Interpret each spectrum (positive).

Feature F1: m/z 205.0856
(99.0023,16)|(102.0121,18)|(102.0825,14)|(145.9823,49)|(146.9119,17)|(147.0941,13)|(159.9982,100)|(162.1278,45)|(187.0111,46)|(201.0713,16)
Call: Tentative composition C12H13O3+. This scan alone may not settle the call. Observed at 31.8 min.

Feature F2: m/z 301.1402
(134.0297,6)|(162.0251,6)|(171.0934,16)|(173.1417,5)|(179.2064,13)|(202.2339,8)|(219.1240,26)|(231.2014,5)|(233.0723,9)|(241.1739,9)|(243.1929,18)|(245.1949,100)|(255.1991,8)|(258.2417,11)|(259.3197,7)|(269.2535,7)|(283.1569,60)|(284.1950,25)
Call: Tentative composition C16H22NaO4+. This scan alone may not settle the call. Observed at 32.2 min.

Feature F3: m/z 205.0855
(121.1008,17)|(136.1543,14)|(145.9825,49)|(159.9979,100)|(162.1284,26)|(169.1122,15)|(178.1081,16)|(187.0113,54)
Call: Tentative composition C12H13O3+. This scan alone may not settle the call. Observed at 32.2 min.

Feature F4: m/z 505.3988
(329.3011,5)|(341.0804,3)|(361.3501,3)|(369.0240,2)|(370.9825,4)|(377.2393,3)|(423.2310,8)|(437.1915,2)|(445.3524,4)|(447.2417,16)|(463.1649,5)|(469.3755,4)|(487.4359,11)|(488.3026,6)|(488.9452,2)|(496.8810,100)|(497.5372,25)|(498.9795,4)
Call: Tentative composition C30H53N2O4+. This scan alone may not settle the call. Much of the strong signal is not assigned to this ion. Observed at 32.2 min.

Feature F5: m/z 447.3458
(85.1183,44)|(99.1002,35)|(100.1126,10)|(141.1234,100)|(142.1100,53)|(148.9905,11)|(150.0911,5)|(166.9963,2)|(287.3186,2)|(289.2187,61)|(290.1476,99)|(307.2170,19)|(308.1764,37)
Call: Tentative composition C28H47O4+. This scan alone may not settle the call. Much of the strong signal is not assigned to this ion. Observed at 32.6 min.

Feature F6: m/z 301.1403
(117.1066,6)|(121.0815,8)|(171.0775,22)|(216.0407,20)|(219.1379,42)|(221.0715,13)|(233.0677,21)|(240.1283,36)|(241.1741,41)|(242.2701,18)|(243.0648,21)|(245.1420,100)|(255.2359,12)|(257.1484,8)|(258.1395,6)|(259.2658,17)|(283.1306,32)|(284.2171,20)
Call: Tentative composition C16H22NaO4+. This scan alone may not settle the call. Observed at 32.7 min.

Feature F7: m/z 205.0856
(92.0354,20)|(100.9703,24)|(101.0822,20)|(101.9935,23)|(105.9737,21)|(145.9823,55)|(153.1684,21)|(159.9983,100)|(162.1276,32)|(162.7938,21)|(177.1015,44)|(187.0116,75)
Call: Tentative composition C12H13O3+. This scan alone may not settle the call. Observed at 32.7 min.

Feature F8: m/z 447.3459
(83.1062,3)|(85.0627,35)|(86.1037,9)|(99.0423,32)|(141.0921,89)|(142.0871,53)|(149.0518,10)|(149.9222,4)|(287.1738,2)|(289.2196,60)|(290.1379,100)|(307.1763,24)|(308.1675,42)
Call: Tentative composition C28H47O4+. This scan alone may not settle the call. Much of the strong signal is not assigned to this ion. Observed at 32.9 min.

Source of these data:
Instrument: LTQ Velos ETD
Sample: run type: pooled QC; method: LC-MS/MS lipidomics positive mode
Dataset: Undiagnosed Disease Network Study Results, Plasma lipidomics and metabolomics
